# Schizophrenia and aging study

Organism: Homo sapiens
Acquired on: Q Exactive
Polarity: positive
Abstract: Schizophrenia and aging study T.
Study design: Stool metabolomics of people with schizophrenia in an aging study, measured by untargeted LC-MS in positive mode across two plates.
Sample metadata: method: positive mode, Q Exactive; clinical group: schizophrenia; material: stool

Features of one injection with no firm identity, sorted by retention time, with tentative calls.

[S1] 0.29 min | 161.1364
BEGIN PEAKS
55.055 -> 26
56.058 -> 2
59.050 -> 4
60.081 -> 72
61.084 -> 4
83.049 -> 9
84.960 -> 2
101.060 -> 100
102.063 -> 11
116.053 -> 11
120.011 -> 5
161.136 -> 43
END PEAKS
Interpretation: Composition C8H18NO2+; not identified further. What was isolated is the M+1 isotope of that ion.

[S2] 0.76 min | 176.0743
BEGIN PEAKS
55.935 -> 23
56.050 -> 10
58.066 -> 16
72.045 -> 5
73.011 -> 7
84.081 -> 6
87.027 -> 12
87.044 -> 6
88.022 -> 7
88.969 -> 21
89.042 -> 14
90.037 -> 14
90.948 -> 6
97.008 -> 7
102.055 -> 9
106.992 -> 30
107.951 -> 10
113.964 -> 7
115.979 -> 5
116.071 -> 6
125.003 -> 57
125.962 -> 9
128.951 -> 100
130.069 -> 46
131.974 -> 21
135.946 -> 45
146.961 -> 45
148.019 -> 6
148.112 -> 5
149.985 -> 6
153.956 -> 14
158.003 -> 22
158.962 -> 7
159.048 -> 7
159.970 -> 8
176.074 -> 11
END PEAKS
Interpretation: Ion formula probably C7H14NO2S+. This spectrum alone may not be enough to confirm it. Much of the strong signal is not assigned to this ion.

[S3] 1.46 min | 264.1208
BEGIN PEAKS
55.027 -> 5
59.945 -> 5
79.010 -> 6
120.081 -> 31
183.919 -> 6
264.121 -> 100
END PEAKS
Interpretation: Tentatively 3-[2-(2-methoxyphenoxy)ethylamino]propane-1,2-diol, COc1ccccc1OCCNCC(O)CO (C12H19NO4, [M+Na]+). Likely class: Phenol ethers. Another ion of the same compound would help confirm this.
Peak formulas, by exact mass: 264.121 C12H19NNaO4+ (precursor) | 120.081 C8H10N+

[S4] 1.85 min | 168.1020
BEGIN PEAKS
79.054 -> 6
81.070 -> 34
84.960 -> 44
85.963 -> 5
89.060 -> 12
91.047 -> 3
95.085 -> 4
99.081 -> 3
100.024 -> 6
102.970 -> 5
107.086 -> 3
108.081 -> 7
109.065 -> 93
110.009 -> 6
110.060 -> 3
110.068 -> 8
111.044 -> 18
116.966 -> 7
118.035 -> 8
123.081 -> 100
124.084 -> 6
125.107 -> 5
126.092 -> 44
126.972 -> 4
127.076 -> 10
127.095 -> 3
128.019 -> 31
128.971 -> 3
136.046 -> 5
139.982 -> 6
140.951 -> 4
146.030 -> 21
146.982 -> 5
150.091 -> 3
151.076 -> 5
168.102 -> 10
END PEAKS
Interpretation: Ion C9H14NO2+, likely [M+H]+ of C9H13NO2; structure open.
Candidates for C9H13NO2 [M+H]+, with the chance of each: Azaspirodecanedione, O=C1CC2(CCCC2)CC(=O)N1 31% | 4-hydroxy-4a,5,6,7,8,8a-hexahydro-1H-quinolin-2-one, O=C1C=C(O)C2CCCCC2N1 17% | 1,2,4,4a,5,7,8,8a-octahydroisoquinoline-3,6-dione, O=C1CCC2CNC(=O)CC2C1 11% | not listed 41%
Peak formulas, by exact mass: 168.102 C9H14NO2+ (precursor) | 151.076 C9H11O2+ (loss of NH3) | 127.076 C7H11O2+ (loss of C2H3N) | 126.092 C7H12NO+ (loss of C2H2O) | 123.081 C8H11O+ (loss of CH3NO) | 111.044 C6H7O2+ (loss of C3H7N) | 109.065 C7H9O+ (loss of C2H5NO) | 108.081 C7H10N+ (loss of C2H4O2) | 81.070 C6H9+ (loss of C3H5NO2) | 79.054 C6H7+ (loss of C3H7NO2)

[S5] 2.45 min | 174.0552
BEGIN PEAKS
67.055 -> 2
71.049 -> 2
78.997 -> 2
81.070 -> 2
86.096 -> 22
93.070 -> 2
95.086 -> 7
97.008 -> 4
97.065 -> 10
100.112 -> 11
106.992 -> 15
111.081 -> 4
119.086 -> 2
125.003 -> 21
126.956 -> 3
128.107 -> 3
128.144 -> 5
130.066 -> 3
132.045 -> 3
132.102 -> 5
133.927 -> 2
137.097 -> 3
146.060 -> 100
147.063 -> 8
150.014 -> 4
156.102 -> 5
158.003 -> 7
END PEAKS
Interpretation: Ion formula probably C10H8NO2+. Another ion of the same compound would help confirm this.
Peak formulas, by exact mass: 146.060 C9H8NO+ (loss of CO)

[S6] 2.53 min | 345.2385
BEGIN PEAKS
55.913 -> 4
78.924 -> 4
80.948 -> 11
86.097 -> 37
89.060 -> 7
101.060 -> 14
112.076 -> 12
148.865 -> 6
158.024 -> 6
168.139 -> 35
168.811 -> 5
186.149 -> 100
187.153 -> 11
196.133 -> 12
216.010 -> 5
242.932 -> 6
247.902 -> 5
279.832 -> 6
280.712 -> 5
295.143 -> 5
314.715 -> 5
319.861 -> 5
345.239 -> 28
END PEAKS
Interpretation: Ion C17H33N2O5+, likely [M+H]+ of C17H32N2O5; structure open. Likely class: Carboxylic acids and derivatives.
Peak formulas, by exact mass: 345.239 C17H33N2O5+ (precursor) | 196.133 C11H18NO2+ | 186.149 C10H20NO2+ | 168.139 C10H18NO+ | 112.076 C6H10NO+ | 101.060 C5H9O2+ | 86.097 C5H12N+

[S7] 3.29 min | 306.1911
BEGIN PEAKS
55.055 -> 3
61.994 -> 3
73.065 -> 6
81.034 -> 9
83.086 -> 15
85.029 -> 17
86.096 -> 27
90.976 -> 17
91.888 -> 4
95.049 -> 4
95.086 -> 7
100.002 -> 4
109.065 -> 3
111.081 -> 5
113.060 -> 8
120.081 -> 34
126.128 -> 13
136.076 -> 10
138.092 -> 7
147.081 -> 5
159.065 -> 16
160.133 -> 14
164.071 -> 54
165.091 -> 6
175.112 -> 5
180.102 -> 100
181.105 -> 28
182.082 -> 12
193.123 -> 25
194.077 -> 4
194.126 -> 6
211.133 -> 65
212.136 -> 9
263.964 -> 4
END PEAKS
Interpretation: Ion formula probably C14H28NO6+.
Candidates for C14H27NO6 [M+H]+, with the chance of each: amiprilose, CN(C)CCCOC1C(C(O)CO)OC2OC(C)(C)OC21 26% | not listed 74%
Peak formulas, by exact mass: 211.133 C12H19O3+ (loss of C2H9NO3) | 193.123 C12H17O2+ | 175.112 C12H15O+ | 165.091 C10H13O2+ | 164.071 C9H10NO2+ | 160.133 C8H18NO2+ | 159.065 C7H11O4+ | 147.081 C10H11O+ | 138.092 C8H12NO+ | 136.076 C8H10NO+ | 126.128 C8H16N+ | 120.081 C8H10N+ | 113.060 C6H9O2+ | 111.081 C7H11O+ | 95.086 C7H11+ | 86.096 C5H12N+ | 85.029 C4H5O2+ | 83.086 C6H11+ | 81.034 C5H5O+ | 73.065 C4H9O+

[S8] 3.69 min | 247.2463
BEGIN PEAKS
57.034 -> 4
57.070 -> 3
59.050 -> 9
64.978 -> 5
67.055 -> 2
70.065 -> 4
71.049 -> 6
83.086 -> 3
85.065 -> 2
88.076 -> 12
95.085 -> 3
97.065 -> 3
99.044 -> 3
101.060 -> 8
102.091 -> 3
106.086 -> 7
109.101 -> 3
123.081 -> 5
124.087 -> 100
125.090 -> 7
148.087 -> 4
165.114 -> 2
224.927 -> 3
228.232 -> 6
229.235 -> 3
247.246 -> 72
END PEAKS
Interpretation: Composition C14H32NO2+; not identified further. What was isolated is the M+1 isotope of that ion.

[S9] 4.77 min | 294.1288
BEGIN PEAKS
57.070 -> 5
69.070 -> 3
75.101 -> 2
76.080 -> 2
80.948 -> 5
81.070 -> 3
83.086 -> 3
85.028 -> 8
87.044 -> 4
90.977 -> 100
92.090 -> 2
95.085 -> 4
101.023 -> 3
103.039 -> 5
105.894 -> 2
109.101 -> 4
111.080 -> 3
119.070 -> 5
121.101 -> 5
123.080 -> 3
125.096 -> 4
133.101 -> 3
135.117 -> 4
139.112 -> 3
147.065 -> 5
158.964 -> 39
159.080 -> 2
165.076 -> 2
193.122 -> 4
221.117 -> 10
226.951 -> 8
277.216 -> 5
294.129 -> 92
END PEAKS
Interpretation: Fragments with one fitting formula: 121.101 C9H13+, 103.039 C4H7O3+, 85.028 C4H5O2+.

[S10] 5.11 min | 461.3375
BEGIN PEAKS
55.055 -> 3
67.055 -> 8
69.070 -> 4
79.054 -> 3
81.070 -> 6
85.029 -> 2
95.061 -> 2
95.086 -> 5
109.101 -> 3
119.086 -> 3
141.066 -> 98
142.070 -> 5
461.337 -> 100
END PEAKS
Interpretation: Ion formula probably C27H45N2O4+.
Peak formulas, by exact mass: 461.337 C27H45N2O4+ (precursor) | 141.066 C6H9N2O2+ | 95.086 C7H11+ | 81.070 C6H9+ | 69.070 C5H9+ | 67.055 C5H7+

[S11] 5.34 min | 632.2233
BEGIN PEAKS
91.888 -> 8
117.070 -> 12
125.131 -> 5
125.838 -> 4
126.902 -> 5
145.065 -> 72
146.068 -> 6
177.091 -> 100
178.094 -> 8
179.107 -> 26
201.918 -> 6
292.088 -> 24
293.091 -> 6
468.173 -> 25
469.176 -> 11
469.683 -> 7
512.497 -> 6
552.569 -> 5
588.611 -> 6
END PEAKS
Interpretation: Fragments with one fitting formula: 117.070 C9H9+. Tentative formulas, best first: C33H34N3O10+, score 0.16.

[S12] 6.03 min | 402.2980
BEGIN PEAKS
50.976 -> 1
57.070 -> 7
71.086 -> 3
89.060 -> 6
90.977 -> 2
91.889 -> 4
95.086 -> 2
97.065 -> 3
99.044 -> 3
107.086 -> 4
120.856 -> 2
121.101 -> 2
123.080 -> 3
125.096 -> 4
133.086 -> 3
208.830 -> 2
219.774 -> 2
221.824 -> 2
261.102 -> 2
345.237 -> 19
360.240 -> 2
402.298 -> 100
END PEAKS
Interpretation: Fragments with one fitting formula: 133.086 C6H13O3+, 125.096 C8H13O+, 123.080 C8H11O+, 121.101 C9H13+, 107.086 C8H11+, 99.044 C5H7O2+, 97.065 C6H9O+, 95.086 C7H11+, 89.060 C4H9O2+, 71.086 C5H11+, 57.070 C4H9+. Commonly read as 89.060 (polyethylene glycol unit), though other structures fit.

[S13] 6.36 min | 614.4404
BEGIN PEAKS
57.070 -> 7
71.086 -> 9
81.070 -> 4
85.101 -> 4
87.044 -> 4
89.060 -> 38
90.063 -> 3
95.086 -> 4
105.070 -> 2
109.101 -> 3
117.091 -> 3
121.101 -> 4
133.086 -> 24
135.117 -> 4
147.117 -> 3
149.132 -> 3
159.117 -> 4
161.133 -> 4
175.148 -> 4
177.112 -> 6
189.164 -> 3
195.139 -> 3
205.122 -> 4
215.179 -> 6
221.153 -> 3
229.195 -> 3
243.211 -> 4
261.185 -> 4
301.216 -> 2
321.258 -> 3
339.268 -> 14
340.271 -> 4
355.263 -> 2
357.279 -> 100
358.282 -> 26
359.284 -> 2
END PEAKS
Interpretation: Fragments with one fitting formula: 133.086 C6H13O3+, 89.060 C4H9O2+, 71.086 C5H11+, 57.070 C4H9+. Commonly read as 133.086 (polyethylene glycol unit), 89.060 (polyethylene glycol unit), though other structures fit.

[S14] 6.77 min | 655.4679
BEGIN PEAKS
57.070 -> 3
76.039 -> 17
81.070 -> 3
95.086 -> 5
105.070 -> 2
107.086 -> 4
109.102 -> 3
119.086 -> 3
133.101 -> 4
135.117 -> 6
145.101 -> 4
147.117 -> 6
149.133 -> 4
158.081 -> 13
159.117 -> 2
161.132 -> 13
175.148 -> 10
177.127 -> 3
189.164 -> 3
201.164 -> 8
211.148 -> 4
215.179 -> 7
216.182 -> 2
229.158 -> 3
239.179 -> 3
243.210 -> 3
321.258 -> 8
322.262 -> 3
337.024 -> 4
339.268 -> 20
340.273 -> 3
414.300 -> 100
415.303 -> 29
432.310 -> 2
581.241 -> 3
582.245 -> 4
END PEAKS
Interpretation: Ion C39H63N2O6+, likely [M+NH4]+ of C39H59NO6; structure open. Likely class: Steroids and steroid derivatives.
Candidates for C39H59NO6 [M+NH4]+, with the chance of each: CC(C)Cc1ccc(C(C)C(=O)OC2CCC3(C)C(C2)CC(O)C2C3CCC3(C)C(C(C)CCC(=O)NCC(=O)O)CCC23)cc1 (in silico) 10% | CC(C)Cc1ccc(C(C)C(=O)OC2CC3CC(O)CCC3(C)C3CCC4(C)C(C(C)CCC(=O)NCC(=O)O)CCC4C23)cc1 (in silico) 4% | not listed 86%
Peak formulas, by exact mass: 414.300 C26H40NO3+ | 339.268 C24H35O+ | 321.258 C24H33+ | 215.179 C16H23+ | 211.148 C16H19+ | 201.164 C15H21+ | 175.148 C13H19+ | 161.132 C12H17+ | 158.081 C7H12NO3+ | 147.117 C11H15+ | 135.117 C10H15+ | 95.086 C7H11+ | 76.039 C2H6NO2+

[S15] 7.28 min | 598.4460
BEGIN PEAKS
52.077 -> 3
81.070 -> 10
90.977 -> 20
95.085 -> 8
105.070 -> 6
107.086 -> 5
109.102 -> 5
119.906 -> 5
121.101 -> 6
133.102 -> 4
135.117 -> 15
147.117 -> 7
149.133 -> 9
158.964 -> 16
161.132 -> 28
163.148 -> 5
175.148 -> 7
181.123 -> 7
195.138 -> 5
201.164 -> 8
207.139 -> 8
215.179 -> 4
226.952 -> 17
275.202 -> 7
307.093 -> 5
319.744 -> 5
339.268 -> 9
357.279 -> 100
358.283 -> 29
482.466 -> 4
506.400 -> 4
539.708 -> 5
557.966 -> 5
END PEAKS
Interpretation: Ion formula probably C37H60NO5+.
Peak formulas, by exact mass: 506.400 C34H52NO2+ (loss of C3H8O3) | 357.279 C24H37O2+ | 339.268 C24H35O+ | 275.202 C18H27O2+ | 215.179 C16H23+ | 207.139 C13H19O2+ | 201.164 C15H21+ | 195.138 C12H19O2+ | 181.123 C11H17O2+ | 175.148 C13H19+ | 163.148 C12H19+ | 161.132 C12H17+ | 149.133 C11H17+ | 147.117 C11H15+ | 135.117 C10H15+ | 121.101 C9H13+ | 109.102 C8H13+ | 107.086 C8H11+ | 105.070 C8H9+ | 95.085 C7H11+ | 81.070 C6H9+

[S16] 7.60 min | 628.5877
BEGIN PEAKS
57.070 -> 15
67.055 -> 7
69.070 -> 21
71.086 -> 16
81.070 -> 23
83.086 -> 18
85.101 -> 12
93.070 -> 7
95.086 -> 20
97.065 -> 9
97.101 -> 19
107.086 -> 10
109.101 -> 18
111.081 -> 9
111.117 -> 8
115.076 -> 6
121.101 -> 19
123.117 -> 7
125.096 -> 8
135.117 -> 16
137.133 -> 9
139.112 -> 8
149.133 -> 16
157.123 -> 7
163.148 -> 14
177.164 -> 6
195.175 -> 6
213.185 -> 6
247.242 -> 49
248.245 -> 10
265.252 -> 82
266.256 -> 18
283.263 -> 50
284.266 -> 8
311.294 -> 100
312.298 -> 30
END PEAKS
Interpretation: Ion C38H78NO5+, likely [M+NH4]+ of C38H74O5; structure open.
Peak formulas, by exact mass: 311.294 C20H39O2+ | 283.263 C18H35O2+ | 265.252 C18H33O+ | 247.242 C18H31+ | 213.185 C13H25O2+ | 195.175 C13H23O+ | 177.164 C13H21+ | 163.148 C12H19+ | 157.123 C9H17O2+ | 149.133 C11H17+ | 139.112 C9H15O+ | 137.133 C10H17+ | 135.117 C10H15+ | 125.096 C8H13O+ | 123.117 C9H15+ | 121.101 C9H13+ | 115.076 C6H11O2+ | 111.117 C8H15+ | 111.081 C7H11O+ | 109.101 C8H13+ | 107.086 C8H11+ | 97.101 C7H13+ | 97.065 C6H9O+ | 95.086 C7H11+ | 93.070 C7H9+ | 85.101 C6H13+ | 83.086 C6H11+ | 81.070 C6H9+ | 71.086 C5H11+ | 69.070 C5H9+ | 67.055 C5H7+ | 57.070 C4H9+
